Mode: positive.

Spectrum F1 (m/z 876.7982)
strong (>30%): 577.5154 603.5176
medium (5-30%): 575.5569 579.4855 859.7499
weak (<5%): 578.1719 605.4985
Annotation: Tentative composition C55H106NO6+. RT 28.5 min.
Fragment ions: 577.5154 = C37H69O4+; 603.5176 = C38H69NO4+•

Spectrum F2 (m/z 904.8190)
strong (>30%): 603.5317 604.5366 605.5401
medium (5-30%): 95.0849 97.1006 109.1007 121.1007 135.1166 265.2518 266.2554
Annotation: Ion formula C57H108NO6+; adduct and structure open. What was isolated is the M+2 isotope of that ion. RT 28.5 min.

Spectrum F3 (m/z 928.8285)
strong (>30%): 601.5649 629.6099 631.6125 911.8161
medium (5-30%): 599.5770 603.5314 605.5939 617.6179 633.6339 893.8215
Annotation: Tentative composition C59H110NO6+. RT 28.6 min.

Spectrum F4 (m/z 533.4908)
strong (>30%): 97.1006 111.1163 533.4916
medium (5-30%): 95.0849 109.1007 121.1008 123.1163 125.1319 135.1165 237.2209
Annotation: Tentative composition C35H65O3+. RT 28.5 min.
Fragment ions: 95.0849 = C7H11+; 97.1006 = C7H13+; 109.1007 = C8H13+; 111.1163 = C8H15+; 121.1008 = C9H13+; 123.1163 = C9H15+; 125.1319 = C9H17+; 135.1165 = C10H15+; 237.2209 = C16H29O+; 533.4916 = precursor

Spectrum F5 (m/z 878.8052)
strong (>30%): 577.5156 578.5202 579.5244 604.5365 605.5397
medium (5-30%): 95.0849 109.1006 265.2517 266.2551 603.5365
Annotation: Tentative composition C55H106NO6+. What was isolated is the M+2 isotope of that ion. RT 28.5 min.

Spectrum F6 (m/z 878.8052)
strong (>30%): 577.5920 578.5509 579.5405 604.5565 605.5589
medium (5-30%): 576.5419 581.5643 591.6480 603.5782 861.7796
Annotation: Tentative composition C55H106NO6+. What was isolated is the M+2 isotope of that ion. RT 28.5 min.

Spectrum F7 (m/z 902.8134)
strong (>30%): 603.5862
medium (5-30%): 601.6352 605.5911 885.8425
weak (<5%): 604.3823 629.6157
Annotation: Tentative composition C57H108NO6+. RT 28.6 min.

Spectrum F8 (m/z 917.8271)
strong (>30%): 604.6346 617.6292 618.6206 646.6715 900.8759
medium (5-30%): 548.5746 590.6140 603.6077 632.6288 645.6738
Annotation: Tentative composition C57H109N2O6+. Another ion of the same compound would help confirm this. RT 28.6 min.

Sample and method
Source given for the study: soil microbial community
Acquired on: LTQ Orbitrap Velos Pro
This injection: material: arid grassland soil; time: 90 min after wet-up; method: LC-MS/MS positive mode, reversed-phase lipidomics; treatment: rewetting with water to 19% gravimetric water
Study: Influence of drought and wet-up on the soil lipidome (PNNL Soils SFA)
